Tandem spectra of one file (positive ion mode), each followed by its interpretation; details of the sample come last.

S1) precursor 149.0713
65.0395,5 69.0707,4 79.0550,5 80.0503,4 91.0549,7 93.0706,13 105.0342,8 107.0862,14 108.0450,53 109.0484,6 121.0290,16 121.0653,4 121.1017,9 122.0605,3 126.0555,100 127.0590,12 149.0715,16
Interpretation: Best ion formula, uncertain: C8H9N2O+. Eluted at 7.8 min.

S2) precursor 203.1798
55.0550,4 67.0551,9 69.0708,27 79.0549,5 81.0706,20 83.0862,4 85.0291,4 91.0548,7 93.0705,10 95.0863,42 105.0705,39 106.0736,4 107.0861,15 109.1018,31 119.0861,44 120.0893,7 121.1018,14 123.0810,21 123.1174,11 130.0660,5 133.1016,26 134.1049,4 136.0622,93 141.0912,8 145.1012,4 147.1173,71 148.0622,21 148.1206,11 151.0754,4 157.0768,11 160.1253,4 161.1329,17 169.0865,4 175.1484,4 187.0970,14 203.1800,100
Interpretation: Composition C15H23+; not identified further. Confidence 1.00. Eluted at 7.8 min.
Assigned peaks: m/z 55.0550 C4H7+; m/z 67.0551 C5H7+; m/z 69.0708 C5H9+; m/z 79.0549 C6H7+; m/z 81.0706 C6H9+; m/z 83.0862 C6H11+; m/z 91.0548 C7H7+; m/z 93.0705 C7H9+; m/z 95.0863 C7H11+; m/z 105.0705 C8H9+ loss of C7H14; m/z 107.0861 C8H11+ loss of C7H12; m/z 109.1018 C8H13+ loss of C7H10; m/z 119.0861 C9H11+ loss of C6H12; m/z 121.1018 C9H13+ loss of C6H10; m/z 123.1174 C9H15+ loss of C6H8; m/z 133.1016 C10H13+ loss of C5H10; m/z 145.1012 C11H13+ loss of C4H10; m/z 147.1173 C11H15+ loss of C4H8; m/z 161.1329 C12H17+ loss of C3H6; m/z 175.1484 C13H19+ loss of C2H4; m/z 203.1800 C15H23+ (precursor)

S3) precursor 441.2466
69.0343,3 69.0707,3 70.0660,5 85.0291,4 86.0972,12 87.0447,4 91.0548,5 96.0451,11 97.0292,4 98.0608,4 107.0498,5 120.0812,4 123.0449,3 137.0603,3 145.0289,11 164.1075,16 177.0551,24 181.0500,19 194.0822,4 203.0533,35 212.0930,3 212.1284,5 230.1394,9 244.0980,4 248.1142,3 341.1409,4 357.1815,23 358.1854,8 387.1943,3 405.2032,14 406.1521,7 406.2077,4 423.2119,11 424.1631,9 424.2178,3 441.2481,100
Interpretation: Low-mass fragments fit 164.1075 C10H14NO+, 137.0603 C8H9O2+, 123.0449 C7H7O2+, 120.0812 C8H10N+, 107.0498 C7H7O+, 98.0608 C5H8NO+, 97.0292 C5H5O2+, 96.0451 C5H6NO+, 91.0548 C7H7+, 87.0447 C4H7O2+, 86.0972 C5H12N+, 85.0291 C4H5O2+, 69.0707 C5H9+, 69.0343 C4H5O+. Eluted at 7.8 min.

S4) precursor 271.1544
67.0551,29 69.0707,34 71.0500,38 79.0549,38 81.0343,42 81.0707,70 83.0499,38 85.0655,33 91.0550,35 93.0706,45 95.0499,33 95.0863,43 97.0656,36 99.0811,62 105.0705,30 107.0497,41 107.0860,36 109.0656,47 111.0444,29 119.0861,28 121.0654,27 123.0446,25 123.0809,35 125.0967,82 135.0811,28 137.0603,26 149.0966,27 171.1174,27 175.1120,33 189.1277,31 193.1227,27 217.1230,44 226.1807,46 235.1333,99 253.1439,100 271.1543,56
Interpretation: Likely formula C14H22O5 ([M+H]+, ion C14H23O5+). Confidence 0.88. Eluted at 7.8 min.
Assigned peaks: m/z 67.0551 C5H7+; m/z 69.0707 C5H9+; m/z 71.0500 C4H7O+; m/z 79.0549 C6H7+; m/z 81.0343 C5H5O+; m/z 81.0707 C6H9+; m/z 83.0499 C5H7O+; m/z 85.0655 C5H9O+; m/z 91.0550 C7H7+; m/z 93.0706 C7H9+; m/z 95.0499 C6H7O+; m/z 95.0863 C7H11+; m/z 97.0656 C6H9O+; m/z 99.0811 C6H11O+; m/z 105.0705 C8H9+; m/z 107.0497 C7H7O+; m/z 107.0860 C8H11+; m/z 109.0656 C7H9O+; m/z 111.0444 C6H7O2+; m/z 119.0861 C9H11+; m/z 121.0654 C8H9O+; m/z 123.0446 C7H7O2+; m/z 123.0809 C8H11O+; m/z 125.0967 C8H13O+; m/z 135.0811 C9H11O+; m/z 137.0603 C8H9O2+; m/z 149.0966 C10H13O+; m/z 171.1174 C13H15+; m/z 175.1120 C12H15O+ loss of C2H8O4; m/z 189.1277 C13H17O+ loss of CH6O4; m/z 193.1227 C12H17O2+ loss of C2H6O3; m/z 217.1230 C14H17O2+ loss of 3 H2O; m/z 235.1333 C14H19O3+ loss of 2 H2O; m/z 253.1439 C14H21O4+ loss of H2O; m/z 271.1543 C14H23O5+ (precursor)

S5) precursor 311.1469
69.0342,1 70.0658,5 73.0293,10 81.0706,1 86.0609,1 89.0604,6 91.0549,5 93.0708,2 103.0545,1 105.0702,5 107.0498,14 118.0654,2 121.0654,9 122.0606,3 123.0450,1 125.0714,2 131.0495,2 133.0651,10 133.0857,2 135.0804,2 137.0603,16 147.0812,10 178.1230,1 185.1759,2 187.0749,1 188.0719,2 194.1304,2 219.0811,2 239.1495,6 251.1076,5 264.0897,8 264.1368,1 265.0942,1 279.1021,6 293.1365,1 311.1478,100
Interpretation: Formula candidates: C12H19N6O4+, score 0.82. If right, neutral C12H18N6O4, [M+H]+. Assuming C12H19N6O4+: fragment formulas: 293.1365 C12H17N6O3+, 194.1304 C10H16N3O+, 137.0603 C8H9O2+, 133.0857 C6H13O3+, 125.0714 C6H9N2O+, 123.0450 C7H7O2+, 122.0606 C7H8NO+, 121.0654 C8H9O+, 118.0654 C8H8N+, 107.0498 C7H7O+, 105.0702 C8H9+, 103.0545 C8H7+, 93.0708 C7H9+, 91.0549 C7H7+, 89.0604 C4H9O2+, 86.0609 C4H8NO+, 81.0706 C6H9+, 73.0293 C3H5O2+, 70.0658 C4H8N+, 69.0342 C4H5O+. Eluted at 7.8 min.

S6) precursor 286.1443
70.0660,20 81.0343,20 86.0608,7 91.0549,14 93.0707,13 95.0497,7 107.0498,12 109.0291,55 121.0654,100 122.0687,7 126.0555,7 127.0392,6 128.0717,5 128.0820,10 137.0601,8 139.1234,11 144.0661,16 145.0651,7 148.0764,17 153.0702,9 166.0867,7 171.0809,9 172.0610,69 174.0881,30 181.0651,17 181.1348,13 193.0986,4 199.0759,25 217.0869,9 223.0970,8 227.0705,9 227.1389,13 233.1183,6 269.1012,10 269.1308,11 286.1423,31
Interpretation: Likely formula C17H19NO3 ([M+H]+, ion C17H20NO3+). Confidence 0.79. Eluted at 7.8 min.
Assigned peaks: m/z 70.0660 C4H8N+; m/z 81.0343 C5H5O+; m/z 86.0608 C4H8NO+; m/z 91.0549 C7H7+; m/z 93.0707 C7H9+; m/z 95.0497 C6H7O+; m/z 107.0498 C7H7O+; m/z 109.0291 C6H5O2+; m/z 121.0654 C8H9O+; m/z 126.0555 C6H8NO2+; m/z 127.0392 C6H7O3+; m/z 128.0717 C6H10NO2+; m/z 137.0601 C8H9O2+; m/z 144.0661 C6H10NO3+; m/z 145.0651 C10H9O+; m/z 148.0764 C9H10NO+; m/z 153.0702 C12H9+; m/z 166.0867 C9H12NO2+; m/z 171.0809 C12H11O+; m/z 181.0651 C13H9O+; m/z 199.0759 C13H11O2+ loss of C4H9NO; m/z 217.0869 C13H13O3+ loss of C4H7N; m/z 227.0705 C14H11O3+ loss of C3H9N; m/z 233.1183 C14H17O3+ loss of C3H3N; m/z 286.1423 C17H20NO3+ (precursor)

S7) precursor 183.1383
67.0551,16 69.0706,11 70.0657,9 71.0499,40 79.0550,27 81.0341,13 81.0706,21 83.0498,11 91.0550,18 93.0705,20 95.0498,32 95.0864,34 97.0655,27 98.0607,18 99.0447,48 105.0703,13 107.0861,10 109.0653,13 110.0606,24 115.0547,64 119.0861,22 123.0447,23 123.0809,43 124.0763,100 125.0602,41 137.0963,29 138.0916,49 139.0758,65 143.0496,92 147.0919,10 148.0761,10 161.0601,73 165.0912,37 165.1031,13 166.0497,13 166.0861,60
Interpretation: Likely formula C11H18O2 ([M+H]+, ion C11H19O2+). Eluted at 7.8 min.

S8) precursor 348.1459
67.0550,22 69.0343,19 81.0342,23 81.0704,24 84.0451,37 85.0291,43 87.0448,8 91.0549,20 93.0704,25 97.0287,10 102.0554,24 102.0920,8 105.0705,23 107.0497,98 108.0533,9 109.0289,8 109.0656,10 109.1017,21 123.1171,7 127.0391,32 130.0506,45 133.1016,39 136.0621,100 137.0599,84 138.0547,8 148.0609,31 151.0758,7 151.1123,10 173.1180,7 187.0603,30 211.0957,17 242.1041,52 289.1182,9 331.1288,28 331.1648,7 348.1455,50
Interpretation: Low-mass fragments fit 173.1180 C9H17O3+, 151.1123 C10H15O+, 148.0609 C5H10NO4+, 136.0621 C5H6N5+, 133.1016 C10H13+, 130.0506 C5H8NO3+, 123.1171 C9H15+, 109.1017 C8H13+, 109.0656 C7H9O+, 109.0289 C6H5O2+, 107.0497 C7H7O+, 105.0705 C8H9+, 102.0920 C5H12NO+, 102.0554 C4H8NO2+, 97.0287 C5H5O2+, 93.0704 C7H9+, 91.0549 C7H7+, 87.0448 C4H7O2+, 85.0291 C4H5O2+, 84.0451 C4H6NO+, 81.0704 C6H9+, 81.0342 C5H5O+, 69.0343 C4H5O+, 67.0550 C5H7+. Eluted at 7.8 min.

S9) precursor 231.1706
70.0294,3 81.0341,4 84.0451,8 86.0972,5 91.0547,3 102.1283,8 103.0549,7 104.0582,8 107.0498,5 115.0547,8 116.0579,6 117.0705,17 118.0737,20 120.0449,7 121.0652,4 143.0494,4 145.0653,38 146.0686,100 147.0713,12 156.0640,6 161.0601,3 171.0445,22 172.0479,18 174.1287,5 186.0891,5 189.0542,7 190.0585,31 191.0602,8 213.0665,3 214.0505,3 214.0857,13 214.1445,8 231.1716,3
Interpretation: Best ion formula, uncertain: C11H23N2O3+. This spectrum alone may not be enough to confirm it. Confidence 0.62. Eluted at 7.9 min.
Ranked candidates for C11H22N2O3 [M+H]+: 2-amino-5-(hexylamino)-5-oxopentanoic acid, CCCCCCNC(=O)CCC(N)C(=O)O 0.30; none of these 0.70
Assigned peaks: m/z 81.0341 C5H5O+; m/z 84.0451 C4H6NO+; m/z 86.0972 C5H12N+; m/z 102.1283 C6H16N+; m/z 103.0549 C8H7+; m/z 107.0498 C7H7O+; m/z 115.0547 C9H7+; m/z 117.0705 C9H9+; m/z 120.0449 C7H6NO+; m/z 121.0652 C8H9O+; m/z 214.1445 C11H20NO3+ loss of NH3; m/z 231.1716 C11H23N2O3+ (precursor)

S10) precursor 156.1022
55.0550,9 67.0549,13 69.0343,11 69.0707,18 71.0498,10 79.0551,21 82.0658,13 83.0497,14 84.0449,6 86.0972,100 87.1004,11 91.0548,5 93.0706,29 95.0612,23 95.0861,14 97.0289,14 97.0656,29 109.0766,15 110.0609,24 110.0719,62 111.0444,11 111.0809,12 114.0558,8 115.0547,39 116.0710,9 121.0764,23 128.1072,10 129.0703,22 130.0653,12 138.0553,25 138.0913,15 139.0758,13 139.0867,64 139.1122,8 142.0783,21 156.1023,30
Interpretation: Likely formula C8H13NO2 ([M+H]+, ion C8H14NO2+). Confidence 0.82. Eluted at 7.9 min.
Assigned peaks: m/z 55.0550 C4H7+; m/z 67.0549 C5H7+ loss of C3H7NO2; m/z 69.0343 C4H5O+ loss of C4H9NO; m/z 69.0707 C5H9+ loss of C3H5NO2; m/z 71.0498 C4H7O+ loss of C4H7NO; m/z 79.0551 C6H7+ loss of C2H7NO2; m/z 82.0658 C5H8N+ loss of C3H6O2; m/z 83.0497 C5H7O+ loss of C3H7NO; m/z 84.0449 C4H6NO+ loss of C4H8O; m/z 86.0972 C5H12N+ loss of C3H2O2; m/z 91.0548 C7H7+ loss of CH7NO2; m/z 93.0706 C7H9+ loss of CH5NO2; m/z 95.0861 C7H11+ loss of CH3NO2; m/z 97.0289 C5H5O2+ loss of C3H9N; m/z 97.0656 C6H9O+ loss of C2H5NO; m/z 110.0609 C6H8NO+ loss of C2H6O; m/z 111.0444 C6H7O2+ loss of C2H7N; m/z 111.0809 C7H11O+ loss of CH3NO; m/z 114.0558 C5H8NO2+ loss of C3H6; m/z 116.0710 C5H10NO2+ loss of C3H4; m/z 128.1072 C7H14NO+ loss of CO; m/z 138.0913 C8H12NO+ loss of H2O; m/z 139.0758 C8H11O2+ loss of NH3; m/z 156.1023 C8H14NO2+ (precursor)

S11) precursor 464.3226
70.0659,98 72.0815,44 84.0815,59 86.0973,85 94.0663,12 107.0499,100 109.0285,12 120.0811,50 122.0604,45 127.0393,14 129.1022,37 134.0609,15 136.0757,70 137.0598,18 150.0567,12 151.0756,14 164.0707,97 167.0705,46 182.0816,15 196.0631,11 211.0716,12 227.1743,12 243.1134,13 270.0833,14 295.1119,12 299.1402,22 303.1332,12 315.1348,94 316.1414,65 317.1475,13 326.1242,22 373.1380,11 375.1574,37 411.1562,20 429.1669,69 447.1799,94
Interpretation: Low-mass fragments fit 127.0393 C6H7O3+, 122.0604 C7H8NO+, 120.0811 C8H10N+, 107.0499 C7H7O+, 86.0973 C5H12N+, 84.0815 C5H10N+, 72.0815 C4H10N+, 70.0659 C4H8N+. Eluted at 7.9 min.

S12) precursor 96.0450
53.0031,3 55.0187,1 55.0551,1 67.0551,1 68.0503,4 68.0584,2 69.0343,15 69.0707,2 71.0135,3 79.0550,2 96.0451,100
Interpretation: Precursor loses HCN to 69.0343, CO to 68.0503. Low-mass fragments fit 68.0503 C4H6N+. Eluted at 7.9 min.

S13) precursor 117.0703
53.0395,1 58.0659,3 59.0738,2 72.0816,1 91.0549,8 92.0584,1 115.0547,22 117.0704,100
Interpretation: Composition C9H9+; not identified further. Eluted at 7.9 min.

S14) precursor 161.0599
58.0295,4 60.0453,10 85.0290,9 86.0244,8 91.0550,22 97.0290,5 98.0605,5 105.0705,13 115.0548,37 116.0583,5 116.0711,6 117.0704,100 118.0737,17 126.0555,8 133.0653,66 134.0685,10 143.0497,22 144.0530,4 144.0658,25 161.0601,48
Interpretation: Likely formula C10H8O2 ([M+H]+, ion C10H9O2+). Confidence 0.78. Eluted at 7.9 min.
Assigned peaks: m/z 85.0290 C4H5O2+ loss of C6H4; m/z 91.0550 C7H7+ loss of C3H2O2; m/z 97.0290 C5H5O2+ loss of C5H4; m/z 105.0705 C8H9+ loss of C2O2; m/z 115.0548 C9H7+ loss of CH2O2; m/z 117.0704 C9H9+ loss of CO2; m/z 133.0653 C9H9O+ loss of CO; m/z 143.0497 C10H7O+ loss of H2O; m/z 161.0601 C10H9O2+ (precursor)

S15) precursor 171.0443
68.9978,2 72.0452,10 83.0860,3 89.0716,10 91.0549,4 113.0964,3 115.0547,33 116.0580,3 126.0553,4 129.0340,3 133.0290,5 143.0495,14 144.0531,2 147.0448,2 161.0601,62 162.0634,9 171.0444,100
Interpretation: Composition C11H7O2+; not identified further. Eluted at 7.9 min.

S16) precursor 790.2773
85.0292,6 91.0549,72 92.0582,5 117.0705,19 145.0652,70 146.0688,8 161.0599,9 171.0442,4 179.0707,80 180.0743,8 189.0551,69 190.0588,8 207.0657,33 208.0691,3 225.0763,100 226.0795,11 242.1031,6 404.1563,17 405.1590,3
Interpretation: Likely formula C17H22O10 ([2M+NH4]+, ion C34H48NO20+). Another ion of the same compound would help confirm this. Confidence 0.78. Eluted at 7.9 min.
Assigned peaks: m/z 85.0292 C4H5O2+; m/z 91.0549 C7H7+; m/z 117.0705 C9H9+; m/z 145.0652 C10H9O+; m/z 161.0599 C10H9O2+; m/z 171.0442 C11H7O2+; m/z 179.0707 C10H11O3+; m/z 189.0551 C11H9O3+; m/z 207.0657 C11H11O4+; m/z 225.0763 C11H13O5+; m/z 242.1031 C11H16NO5+; m/z 404.1563 C17H26NO10+

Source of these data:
Species: Cyrtopodium glutiniferum
Acquired on: Q Exactive Plus
Preparation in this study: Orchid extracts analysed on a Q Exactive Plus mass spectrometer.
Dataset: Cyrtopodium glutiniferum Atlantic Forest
